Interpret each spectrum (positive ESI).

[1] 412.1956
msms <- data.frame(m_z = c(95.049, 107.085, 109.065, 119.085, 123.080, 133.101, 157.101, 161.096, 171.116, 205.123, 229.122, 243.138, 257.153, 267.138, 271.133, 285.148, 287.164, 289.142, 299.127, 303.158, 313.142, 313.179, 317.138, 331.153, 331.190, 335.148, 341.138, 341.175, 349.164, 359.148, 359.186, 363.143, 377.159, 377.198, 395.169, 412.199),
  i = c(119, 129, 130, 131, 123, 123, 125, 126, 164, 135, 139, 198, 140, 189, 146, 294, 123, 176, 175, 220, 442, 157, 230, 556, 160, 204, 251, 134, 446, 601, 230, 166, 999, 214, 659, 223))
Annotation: By mass alone: 171.116 C13H15+, 157.101 C12H13+, 123.080 C8H11O+, 119.085 C9H11+, 109.065 C7H9O+, 107.085 C8H11+, 95.049 C6H7O+. tR 356 s.

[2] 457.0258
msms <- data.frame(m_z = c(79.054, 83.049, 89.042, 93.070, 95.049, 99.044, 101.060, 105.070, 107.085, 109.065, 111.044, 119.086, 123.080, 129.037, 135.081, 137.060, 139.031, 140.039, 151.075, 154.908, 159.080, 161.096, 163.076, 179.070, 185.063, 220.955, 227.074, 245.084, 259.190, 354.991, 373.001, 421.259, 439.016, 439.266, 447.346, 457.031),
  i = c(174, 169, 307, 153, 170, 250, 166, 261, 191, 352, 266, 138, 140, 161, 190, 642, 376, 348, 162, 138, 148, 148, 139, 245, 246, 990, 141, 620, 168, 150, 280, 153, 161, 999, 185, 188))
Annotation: By mass alone: 135.081 C9H11O+, 111.044 C6H7O2+, 109.065 C7H9O+, 107.085 C8H11+, 105.070 C8H9+, 99.044 C5H7O2+, 95.049 C6H7O+, 79.054 C6H7+. tR 356 s.

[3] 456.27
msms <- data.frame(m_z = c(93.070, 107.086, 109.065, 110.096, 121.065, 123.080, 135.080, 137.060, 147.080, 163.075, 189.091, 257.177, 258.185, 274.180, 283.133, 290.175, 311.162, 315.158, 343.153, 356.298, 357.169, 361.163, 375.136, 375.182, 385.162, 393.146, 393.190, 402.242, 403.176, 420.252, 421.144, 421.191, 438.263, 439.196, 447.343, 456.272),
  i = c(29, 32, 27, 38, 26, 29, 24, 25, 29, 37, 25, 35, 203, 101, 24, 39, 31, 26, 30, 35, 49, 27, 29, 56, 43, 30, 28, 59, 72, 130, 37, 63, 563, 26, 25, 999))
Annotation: By mass alone: 123.080 C8H11O+, 110.096 C7H12N+, 107.086 C8H11+, 93.070 C7H9+. tR 357 s.

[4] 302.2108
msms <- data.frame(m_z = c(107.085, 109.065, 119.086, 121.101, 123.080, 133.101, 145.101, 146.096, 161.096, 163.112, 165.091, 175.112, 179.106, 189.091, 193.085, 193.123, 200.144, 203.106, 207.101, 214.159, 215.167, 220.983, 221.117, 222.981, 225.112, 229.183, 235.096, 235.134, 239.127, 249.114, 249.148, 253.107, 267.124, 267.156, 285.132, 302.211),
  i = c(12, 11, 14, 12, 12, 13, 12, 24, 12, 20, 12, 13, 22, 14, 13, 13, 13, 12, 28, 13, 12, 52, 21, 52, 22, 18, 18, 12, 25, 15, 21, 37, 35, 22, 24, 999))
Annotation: By mass alone: 165.091 C10H13O2+, 163.112 C11H15O+, 146.096 C10H12N+, 123.080 C8H11O+, 119.086 C9H11+, 109.065 C7H9O+, 107.085 C8H11+. tR 358 s.

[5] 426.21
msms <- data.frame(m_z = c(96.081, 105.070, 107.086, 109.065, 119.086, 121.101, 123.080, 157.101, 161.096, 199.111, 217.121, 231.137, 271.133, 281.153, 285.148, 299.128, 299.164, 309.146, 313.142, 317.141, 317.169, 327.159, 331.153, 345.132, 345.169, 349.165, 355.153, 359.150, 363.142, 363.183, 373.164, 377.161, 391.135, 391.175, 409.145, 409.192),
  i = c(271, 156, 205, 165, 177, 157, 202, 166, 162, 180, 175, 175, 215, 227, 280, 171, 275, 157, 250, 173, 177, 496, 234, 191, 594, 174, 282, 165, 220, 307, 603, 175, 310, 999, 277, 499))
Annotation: By mass alone: 157.101 C12H13+, 123.080 C8H11O+, 119.086 C9H11+, 109.065 C7H9O+, 107.086 C8H11+, 105.070 C8H9+, 96.081 C6H10N+. tR 359 s.

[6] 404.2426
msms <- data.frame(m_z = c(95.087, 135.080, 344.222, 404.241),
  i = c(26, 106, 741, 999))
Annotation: By mass alone: 135.080 C9H11O+. tR 361 s.

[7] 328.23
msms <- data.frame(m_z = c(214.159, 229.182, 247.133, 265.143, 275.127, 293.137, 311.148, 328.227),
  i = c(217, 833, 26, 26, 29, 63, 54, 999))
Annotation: Unknown. tR 361 s.

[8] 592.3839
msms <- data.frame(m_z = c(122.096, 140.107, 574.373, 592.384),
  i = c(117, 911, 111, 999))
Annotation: By mass alone: 140.107 C8H14NO+, 122.096 C8H12N+. tR 361 s.

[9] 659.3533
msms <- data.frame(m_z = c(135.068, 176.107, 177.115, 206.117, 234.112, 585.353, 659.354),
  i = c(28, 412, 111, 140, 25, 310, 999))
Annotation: Unknown. tR 362 s.

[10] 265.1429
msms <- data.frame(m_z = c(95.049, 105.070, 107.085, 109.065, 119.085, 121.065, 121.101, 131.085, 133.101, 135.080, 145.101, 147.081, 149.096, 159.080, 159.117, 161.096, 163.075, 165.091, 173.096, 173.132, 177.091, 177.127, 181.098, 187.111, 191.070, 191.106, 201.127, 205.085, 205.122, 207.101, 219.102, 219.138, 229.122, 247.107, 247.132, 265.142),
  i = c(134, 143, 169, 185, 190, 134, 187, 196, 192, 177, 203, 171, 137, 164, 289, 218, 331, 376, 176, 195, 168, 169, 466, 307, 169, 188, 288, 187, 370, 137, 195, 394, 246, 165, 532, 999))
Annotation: By mass alone: 173.132 C13H17+, 165.091 C10H13O2+, 159.117 C12H15+, 135.080 C9H11O+, 131.085 C10H11+, 119.085 C9H11+, 109.065 C7H9O+, 107.085 C8H11+. tR 362 s.

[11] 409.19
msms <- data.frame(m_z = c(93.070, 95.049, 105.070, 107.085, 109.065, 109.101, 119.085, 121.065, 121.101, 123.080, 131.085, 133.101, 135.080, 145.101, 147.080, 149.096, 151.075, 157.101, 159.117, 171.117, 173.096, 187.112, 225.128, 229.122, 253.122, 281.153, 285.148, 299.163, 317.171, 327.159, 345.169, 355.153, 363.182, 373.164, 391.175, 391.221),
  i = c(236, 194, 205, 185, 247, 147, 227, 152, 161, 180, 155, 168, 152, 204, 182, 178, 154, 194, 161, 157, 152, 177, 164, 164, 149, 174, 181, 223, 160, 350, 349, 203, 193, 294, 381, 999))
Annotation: By mass alone: 157.101 C12H13+, 123.080 C8H11O+, 119.085 C9H11+, 109.065 C7H9O+, 107.085 C8H11+, 105.070 C8H9+, 95.049 C6H7O+, 93.070 C7H9+. tR 364 s.

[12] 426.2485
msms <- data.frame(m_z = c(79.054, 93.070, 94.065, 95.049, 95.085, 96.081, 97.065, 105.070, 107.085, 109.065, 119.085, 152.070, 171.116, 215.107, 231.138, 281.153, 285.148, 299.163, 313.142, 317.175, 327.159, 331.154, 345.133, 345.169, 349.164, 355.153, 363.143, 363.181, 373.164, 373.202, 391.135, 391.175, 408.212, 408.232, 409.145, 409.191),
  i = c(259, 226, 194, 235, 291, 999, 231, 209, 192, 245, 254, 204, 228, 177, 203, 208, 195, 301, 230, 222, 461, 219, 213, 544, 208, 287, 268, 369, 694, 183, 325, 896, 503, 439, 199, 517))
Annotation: By mass alone: 171.116 C13H15+, 119.085 C9H11+, 109.065 C7H9O+, 97.065 C6H9O+, 96.081 C6H10N+, 95.085 C7H11+, 95.049 C6H7O+, 79.054 C6H7+. tR 364 s.

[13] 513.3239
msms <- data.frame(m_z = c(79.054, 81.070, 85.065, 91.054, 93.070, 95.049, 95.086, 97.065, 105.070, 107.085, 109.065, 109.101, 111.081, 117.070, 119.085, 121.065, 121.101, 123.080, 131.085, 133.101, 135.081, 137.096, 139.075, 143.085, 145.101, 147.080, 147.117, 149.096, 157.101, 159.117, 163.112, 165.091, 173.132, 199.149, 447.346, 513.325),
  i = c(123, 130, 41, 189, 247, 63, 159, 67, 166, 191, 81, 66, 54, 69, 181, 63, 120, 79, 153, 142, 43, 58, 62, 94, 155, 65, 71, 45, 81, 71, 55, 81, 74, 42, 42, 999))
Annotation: By mass alone: 131.085 C10H11+, 119.085 C9H11+, 107.085 C8H11+, 105.070 C8H9+, 95.086 C7H11+, 93.070 C7H9+, 91.054 C7H7+, 81.070 C6H9+. Commonly read as 91.054 (benzyl or tropylium), though other structures fit. tR 365 s.

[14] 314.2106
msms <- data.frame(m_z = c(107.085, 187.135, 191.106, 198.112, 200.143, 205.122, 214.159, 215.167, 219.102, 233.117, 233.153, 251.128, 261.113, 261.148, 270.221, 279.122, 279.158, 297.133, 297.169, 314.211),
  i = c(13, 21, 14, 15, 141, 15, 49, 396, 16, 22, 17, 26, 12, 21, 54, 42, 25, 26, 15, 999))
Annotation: No annotation. tR 366 s.

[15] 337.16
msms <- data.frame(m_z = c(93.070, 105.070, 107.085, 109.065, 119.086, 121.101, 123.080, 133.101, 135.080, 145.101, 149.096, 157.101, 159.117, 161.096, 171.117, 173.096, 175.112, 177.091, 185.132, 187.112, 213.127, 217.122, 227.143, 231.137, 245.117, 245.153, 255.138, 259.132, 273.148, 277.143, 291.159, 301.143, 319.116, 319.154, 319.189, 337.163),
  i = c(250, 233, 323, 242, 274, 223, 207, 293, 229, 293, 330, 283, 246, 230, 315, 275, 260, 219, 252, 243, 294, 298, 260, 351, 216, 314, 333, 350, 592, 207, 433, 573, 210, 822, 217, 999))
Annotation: Likely calcium adduct ion: CaC13H31NO4S+. Estimated probability 0.57. tR 366 s.

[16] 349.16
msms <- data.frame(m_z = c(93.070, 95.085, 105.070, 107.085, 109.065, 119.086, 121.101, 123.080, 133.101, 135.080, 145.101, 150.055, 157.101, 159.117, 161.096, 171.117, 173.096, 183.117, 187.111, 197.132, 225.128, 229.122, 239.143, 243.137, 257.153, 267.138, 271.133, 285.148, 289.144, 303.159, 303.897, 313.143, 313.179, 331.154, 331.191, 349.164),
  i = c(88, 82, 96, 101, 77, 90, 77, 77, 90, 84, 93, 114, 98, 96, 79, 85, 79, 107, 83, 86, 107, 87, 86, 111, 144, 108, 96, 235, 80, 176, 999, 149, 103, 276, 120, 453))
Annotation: By mass alone: 171.117 C13H15+, 159.117 C12H15+, 157.101 C12H13+, 135.080 C9H11O+, 119.086 C9H11+, 107.085 C8H11+, 105.070 C8H9+, 93.070 C7H9+. tR 367 s.
